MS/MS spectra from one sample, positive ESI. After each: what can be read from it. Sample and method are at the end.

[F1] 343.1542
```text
81.0702, 9 <C6H9+>
89.0599, 9
95.0856, 11 <C7H11+>
105.0337, 68 <C7H5O+>
107.0857, 13 <C8H11+>
109.1014, 8 <C8H13+>
121.1014, 12 <C9H13+>
149.1328, 22 <C11H17+>
163.0756, 100 <C10H11O2+>
164.0789, 11
```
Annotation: [M+H]+ of C20H22O5; a weak lead is Di(propylene glycol) dibenzoate, CC(COCC(C)OC(=O)c1ccccc1)OC(=O)c1ccccc1 or something close to it. Retention time: 7.0 min.
Candidates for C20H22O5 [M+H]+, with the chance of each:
Di(propylene glycol) dibenzoate, CC(COCC(C)OC(=O)c1ccccc1)OC(=O)c1ccccc1, p=0.39
2-(2-benzoyloxypropoxy)propyl benzoate, CC(COC(=O)c1ccccc1)OCC(C)OC(=O)c1ccccc1, p=0.16
3-(3-benzoyloxypropoxy)propyl benzoate, O=C(OCCCOCCCOC(=O)c1ccccc1)c1ccccc1, p=0.15
1-(1-benzoyloxypropoxy)propyl benzoate, CCC(OC(=O)c1ccccc1)OC(CC)OC(=O)c1ccccc1, p=0.04
2-(1-benzoyloxypropan-2-yloxy)propyl benzoate, CC(COC(=O)c1ccccc1)OC(C)COC(=O)c1ccccc1, p=0.03
none of these, p=0.23

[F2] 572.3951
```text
81.0701, 13 <C6H9+>
93.0700, 8 <C7H9+>
95.0856, 14 <C7H11+>
107.0855, 9 <C8H11+>
109.1013, 11 <C8H13+>
121.1014, 9 <C9H13+>
133.1014, 7 <C10H13+>
181.0860, 7 <C10H13O3+>
197.0810, 100 <C10H13O4+>
198.0843, 7
```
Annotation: Likely formula C34H50O6 ([M+NH4]+, ion C34H54NO6+). Retention time: 7.0 min.

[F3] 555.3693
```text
60.0449, 13
81.0701, 19 <C6H9+>
89.0598, 16
95.0857, 22 <C7H11+>
97.1012, 11 <C7H13+>
109.1015, 18 <C8H13+>
135.1169, 9 <C10H15+>
197.0810, 100 <C10H13O4+>
284.2951, 16
538.5190, 18
```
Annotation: Ion formula C34H51O6+; adduct and structure open. A better scan would help confirm this. Retention time: 7.0 min.

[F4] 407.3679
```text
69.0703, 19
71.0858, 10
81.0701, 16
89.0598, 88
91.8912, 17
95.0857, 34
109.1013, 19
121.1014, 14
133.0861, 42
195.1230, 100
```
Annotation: Ion formula C30H47+; adduct and structure open. A better scan would help confirm this. Much of the strong signal is not assigned to this ion. Retention time: 7.1 min.

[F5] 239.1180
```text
89.0598, 9
90.9767, 12
118.0653, 7 <C8H8N+>
123.0806, 9 <C8H11O+>
133.0860, 8
135.1169, 11
146.0603, 35 <C9H8NO+>
147.0681, 19 <C9H9NO+•>
211.1231, 8 <C14H15N2+>
239.1181, 100 <precursor>
```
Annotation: Likely formula C15H14N2O ([M+H]+, ion C15H15N2O+). A better scan would help confirm this. Retention time: 7.1 min.

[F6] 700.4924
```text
57.0341, 9 <C3H5O+>
59.0497, 100 <C3H7O+>
73.0287, 15 <C3H5O2+>
87.0442, 21 <C4H7O2+>
89.0599, 91
101.0598, 15 <C5H9O2+>
103.0756, 19 <C5H11O2+>
133.0861, 39
147.1018, 18 <C7H15O3+>
177.1122, 8
```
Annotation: Probably PC 28:0, C36H72NO8P, as [M+Na]+. A better scan would help confirm this. Retention time: 7.1 min.

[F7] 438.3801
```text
57.0704, 8 <C4H9+>
71.0858, 8 <C5H11+>
81.0700, 7 <C6H9+>
89.0598, 100
95.0856, 8 <C7H11+>
123.1166, 6 <C9H15+>
133.0861, 75
151.0964, 9 <C6H15O4+>
165.0912, 10 <C10H13O2+>
239.1491, 63 <C10H23O6+>
```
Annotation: Likely formula C23H48O6 ([M+NH4]+, ion C23H52NO6+). Likely class: Organooxygen compounds. Retention time: 7.1 min.
Candidates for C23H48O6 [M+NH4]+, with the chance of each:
2-[2-[2-[2-(2-tridecoxyethoxy)ethoxy]ethoxy]ethoxy]ethanol, CCCCCCCCCCCCCOCCOCCOCCOCCOCCO, p=0.13
CCCCCCCCCCCC(C)OCCOCCOCCOCCOCCO (in silico), p=0.08
CCCCCCCC(CCCCC)OCCOCCOCCOCCOCCO, p=0.03
none of these, p=0.76

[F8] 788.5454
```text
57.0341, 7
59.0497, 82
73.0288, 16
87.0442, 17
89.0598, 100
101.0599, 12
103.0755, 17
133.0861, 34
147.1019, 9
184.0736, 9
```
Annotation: Fragments with one fitting formula: 147.1019 C7H15O3+, 133.0861 C6H13O3+, 103.0755 C5H11O2+, 101.0599 C5H9O2+, 89.0598 C4H9O2+, 87.0442 C4H7O2+, 73.0288 C3H5O2+, 59.0497 C3H7O+, 57.0341 C3H5O+. Retention time: 7.1 min.

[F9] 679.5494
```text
57.0340, 12 <C3H5O+>
59.0497, 82 <C3H7O+>
73.0287, 17 <C3H5O2+>
87.0442, 18 <C4H7O2+>
89.0599, 100
101.0598, 14 <C5H9O2+>
103.0755, 25 <C5H11O2+>
115.0368, 19 <C3H8NaO3+>
133.0860, 30
147.1018, 15 <C7H15O3+>
```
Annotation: Ion formula probably C39H76NaO7+. Retention time: 7.1 min.

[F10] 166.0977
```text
59.0609, 11 <C2H7N2+>
83.0242, 12 <C3H3N2O+>
83.0606, 13 <C4H7N2+>
109.0762, 9 <C6H9N2+>
122.0714, 12 <C6H8N3+>
124.0871, 100 <C6H10N3+>
125.0823, 44
148.0871, 11 <C8H10N3+>
150.1028, 10
166.0977, 21 <precursor>
```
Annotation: Likely formula C8H11N3O ([M+H]+, ion C8H12N3O+). Retention time: 7.1 min.
Candidates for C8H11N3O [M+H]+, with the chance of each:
N-(2,5-dimethylpyrimidin-4-yl)acetamide, CC(=O)Nc1nc(C)ncc1C (in silico), p=0.09
CC(=O)Nc1cnc(C)nc1C (in silico), p=0.04
CC(=O)Nc1nc(C)cnc1C (in silico), p=0.04
none of these, p=0.83

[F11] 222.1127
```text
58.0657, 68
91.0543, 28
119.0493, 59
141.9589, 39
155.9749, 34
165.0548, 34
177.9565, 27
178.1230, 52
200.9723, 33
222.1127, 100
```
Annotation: Ion formula C12H16NO3+; adduct and structure open. Retention time: 7.2 min.

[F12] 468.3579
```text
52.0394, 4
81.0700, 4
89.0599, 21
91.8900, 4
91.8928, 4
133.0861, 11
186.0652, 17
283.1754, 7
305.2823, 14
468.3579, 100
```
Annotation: Fragments with one fitting formula: 133.0861 C6H13O3+, 89.0599 C4H9O2+, 81.0700 C6H9+. Retention time: 7.2 min.

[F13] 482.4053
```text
69.0702, 7 <C5H9+>
89.0598, 100
90.0630, 9
106.8494, 6
133.0860, 56
156.8092, 7
177.1122, 19
273.9457, 8
283.1754, 38 <C12H27O7+>
328.7948, 8
```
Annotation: Likely formula C25H52O7 ([M+NH4]+, ion C25H56NO7+). Likely class: Organooxygen compounds. Retention time: 7.2 min.
Candidates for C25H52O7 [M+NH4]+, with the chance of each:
CCCCCCCCCCCCCOCCOCCOCCOCCOCCOCCO, p=0.28
CCCCCCCCCCCC(C)OCCOCCOCCOCCOCCOCCO (in silico), p=0.06
none of these, p=0.66

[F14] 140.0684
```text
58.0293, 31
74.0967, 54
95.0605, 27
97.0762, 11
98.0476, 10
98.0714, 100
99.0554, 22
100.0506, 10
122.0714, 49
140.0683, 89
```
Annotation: Ion formula C5H11NNaO2+; adduct and structure open. This ion alone may not settle the call. Retention time: 7.2 min.

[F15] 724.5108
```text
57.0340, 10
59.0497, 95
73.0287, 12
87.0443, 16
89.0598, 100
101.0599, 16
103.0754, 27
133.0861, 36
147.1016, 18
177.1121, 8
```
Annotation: Fragments with one fitting formula: 147.1016 C7H15O3+, 133.0861 C6H13O3+, 103.0754 C5H11O2+, 101.0599 C5H9O2+, 89.0598 C4H9O2+, 87.0443 C4H7O2+, 73.0287 C3H5O2+, 59.0497 C3H7O+, 57.0340 C3H5O+. Ranked ion formulas (unconfirmed): C39H70N3O9+ 0.08. Retention time: 7.2 min.

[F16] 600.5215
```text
81.0701, 44 <C6H9+>
83.0858, 50 <C6H11+>
95.0857, 44 <C7H11+>
97.1013, 60 <C7H13+>
121.1014, 50 <C9H13+>
135.1169, 44 <C10H15+>
217.1953, 77 <C16H25+>
235.2060, 100 <C16H27O+>
253.2165, 51 <C16H29O2+>
285.2426, 74 <C17H33O3+>
```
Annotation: Likely formula C35H66O6 ([M+NH4]+, ion C35H70NO6+). Retention time: 7.3 min.

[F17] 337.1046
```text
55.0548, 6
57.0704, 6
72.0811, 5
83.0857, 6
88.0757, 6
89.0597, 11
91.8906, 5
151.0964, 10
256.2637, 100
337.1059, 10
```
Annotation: Ion formula probably C18H18NaO5+. A better scan would help confirm this. Much of the strong signal is not assigned to this ion. Retention time: 7.3 min.

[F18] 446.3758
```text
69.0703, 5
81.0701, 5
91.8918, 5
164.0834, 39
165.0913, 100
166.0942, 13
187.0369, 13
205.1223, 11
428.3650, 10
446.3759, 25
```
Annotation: Fragments with one fitting formula: 165.0913 C10H13O2+, 69.0703 C5H9+. Ranked ion formulas (unconfirmed): C27H48N3O2+ 0.43. Retention time: 7.3 min.

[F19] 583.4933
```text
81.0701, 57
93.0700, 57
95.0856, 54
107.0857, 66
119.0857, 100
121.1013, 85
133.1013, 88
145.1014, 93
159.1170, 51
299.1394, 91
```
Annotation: Fragments with one fitting formula: 159.1170 C12H15+, 145.1014 C11H13+, 133.1013 C10H13+, 121.1013 C9H13+, 119.0857 C9H11+, 107.0857 C8H11+, 95.0856 C7H11+, 93.0700 C7H9+, 81.0701 C6H9+. Retention time: 7.3 min.

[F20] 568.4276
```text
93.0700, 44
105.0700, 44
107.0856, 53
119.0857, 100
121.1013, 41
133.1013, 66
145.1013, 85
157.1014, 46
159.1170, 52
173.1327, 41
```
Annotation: Ion formula probably C36H59NO2P+. This ion alone may not settle the call. Retention time: 7.3 min.

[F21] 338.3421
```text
60.0449, 8 <C2H6NO+>
71.0859, 4 <C5H11+>
83.0857, 4 <C6H11+>
88.0758, 4 <C4H10NO+>
256.2638, 88 <C16H34NO+>
257.2673, 14
338.3420, 100 <precursor>
```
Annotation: Likely N-cyclohexylhexadecanamide, CCCCCCCCCCCCCCCC(=O)NC1CCCCC1 or a close isomer (C22H43NO, [M+H]+). Retention time: 7.3 min.
Candidates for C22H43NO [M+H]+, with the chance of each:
N-cyclohexylhexadecanamide, CCCCCCCCCCCCCCCC(=O)NC1CCCCC1, p=0.73
none of these, p=0.27

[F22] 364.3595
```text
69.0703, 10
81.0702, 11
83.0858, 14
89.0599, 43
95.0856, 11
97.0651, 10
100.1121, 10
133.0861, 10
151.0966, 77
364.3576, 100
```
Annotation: Fragments with one fitting formula: 151.0966 C6H15O4+, 133.0861 C6H13O3+, 100.1121 C6H14N+, 97.0651 C6H9O+, 95.0856 C7H11+, 89.0599 C4H9O2+, 83.0858 C6H11+, 81.0702 C6H9+, 69.0703 C5H9+. Retention time: 7.4 min.

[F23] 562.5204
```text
67.0546, 8 <C5H7+>
81.0701, 5 <C6H9+>
93.0699, 6 <C7H9+>
94.0651, 9 <C6H8N+>
95.0857, 9 <C7H11+>
250.2535, 5 <C17H32N+>
262.2532, 100 <C18H32N+>
263.2568, 24
264.2691, 24 <C18H34N+>
280.2633, 11 <C18H34NO+>
```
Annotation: A weak lead: Cer 36:3;O2, C36H67NO3, [M+H]+. Retention time: 7.4 min.

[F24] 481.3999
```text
71.0860, 20 <C5H11+>
89.0599, 51
133.0861, 29
194.1174, 42 <C11H16NO2+>
222.1128, 100 <C12H16NO3+>
240.1230, 31 <C12H18NO4+>
280.2639, 50 <C18H34NO+>
283.1756, 22
462.4677, 46
463.4708, 28
```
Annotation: Likely formula C28H49NO4 ([M+NH4]+, ion C28H53N2O4+). A better scan would help confirm this. Retention time: 7.4 min.

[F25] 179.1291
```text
95.0605, 26 <C5H7N2+>
97.0398, 9
97.0761, 7 <C5H9N2+>
110.0714, 10 <C5H8N3+>
122.0714, 8 <C6H8N3+>
136.0871, 10 <C7H10N3+>
137.0824, 100 <C6H9N4+>
138.0857, 8
161.0824, 9
179.1293, 9 <precursor>
```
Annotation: Likely formula C9H14N4 ([M+H]+, ion C9H15N4+). Retention time: 7.6 min.

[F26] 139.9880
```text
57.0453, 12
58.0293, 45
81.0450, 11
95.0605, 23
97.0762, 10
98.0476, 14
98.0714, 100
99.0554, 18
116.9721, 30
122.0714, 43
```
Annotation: Not annotated. Retention time: 7.6 min.

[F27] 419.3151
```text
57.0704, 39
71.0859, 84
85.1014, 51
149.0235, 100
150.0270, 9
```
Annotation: Fragments with one fitting formula: 85.1014 C6H13+, 71.0859 C5H11+, 57.0704 C4H9+. Ranked ion formulas (unconfirmed): C26H43O4+ 0.46. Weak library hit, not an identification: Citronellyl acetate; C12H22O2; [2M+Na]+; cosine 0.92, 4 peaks. Retention time: 7.6 min.

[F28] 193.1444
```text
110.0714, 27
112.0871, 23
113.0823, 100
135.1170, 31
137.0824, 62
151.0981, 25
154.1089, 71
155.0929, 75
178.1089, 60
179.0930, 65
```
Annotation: Losses from the precursor: C3H6 to 151.0981, C4H8 to 137.0824. Fragments with one fitting formula: 151.0981 C7H11N4+, 137.0824 C6H9N4+, 135.1170 C10H15+, 113.0823 C4H9N4+, 112.0871 C5H10N3+, 110.0714 C5H8N3+. Retention time: 7.6 min.

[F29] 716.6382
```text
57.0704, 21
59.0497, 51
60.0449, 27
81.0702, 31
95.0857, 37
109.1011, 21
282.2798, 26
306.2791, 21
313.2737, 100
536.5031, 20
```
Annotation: Fragments with one fitting formula: 109.1011 C8H13+, 95.0857 C7H11+, 81.0702 C6H9+, 60.0449 C2H6NO+, 59.0497 C3H7O+, 57.0704 C4H9+. Retention time: 7.7 min.

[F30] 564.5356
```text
60.0449, 65 <C2H6NO+>
67.0547, 48 <C5H7+>
69.0702, 24 <C5H9+>
81.0701, 58 <C6H9+>
83.0857, 32 <C6H11+>
95.0856, 63 <C7H11+>
109.1014, 29 <C8H13+>
266.2845, 66 <C18H36N+>
284.2951, 100 <C18H38NO+>
546.5247, 51 <C36H68NO2+>
```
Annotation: A weak lead: Cer 36:2;O2, C36H69NO3, [M+H]+. Retention time: 7.7 min.

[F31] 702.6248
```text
57.0704, 18 <C4H9+>
59.0497, 23 <C3H7O+>
81.0701, 20 <C6H9+>
83.0857, 16 <C6H11+>
89.0598, 18
95.0857, 22 <C7H11+>
97.1013, 19 <C7H13+>
109.1013, 16 <C8H13+>
313.2740, 100 <C19H37O3+>
314.2772, 18
```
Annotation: Likely formula C41H80O7 ([M+NH4]+, ion C41H84NO7+). Retention time: 7.7 min.

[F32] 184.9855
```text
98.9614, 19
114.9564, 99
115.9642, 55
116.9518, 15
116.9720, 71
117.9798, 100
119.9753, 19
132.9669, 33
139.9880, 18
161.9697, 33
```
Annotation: Likely inorganic or metal-containing ion. Retention time: 7.7 min.

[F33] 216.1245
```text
110.0716, 43 <C5H8N3+>
122.0714, 36 <C6H8N3+>
134.0715, 60 <C7H8N3+>
135.0665, 41 <C6H7N4+>
161.0822, 35 <C8H9N4+>
175.0979, 100 <C9H11N4+>
176.0933, 55 <C8H10N5+>
177.1012, 34 <C8H11N5+•>
200.0931, 44 <C10H10N5+>
216.1245, 72 <precursor>
```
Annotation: Ion formula probably C11H14N5+. A better scan would help confirm this. Retention time: 7.7 min.

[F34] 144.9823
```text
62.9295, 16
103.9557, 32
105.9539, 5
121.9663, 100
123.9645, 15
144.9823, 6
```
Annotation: Likely inorganic or metal-containing ion. Retention time: 7.7 min.

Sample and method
Organism: Mus musculus
MS platform: Q Exactive
Method: C18 positive mode DDA Q Exactive
Material: feces
Title: Maternal Infant Mouse Antibiotics
Keywords: antibiotics, milk
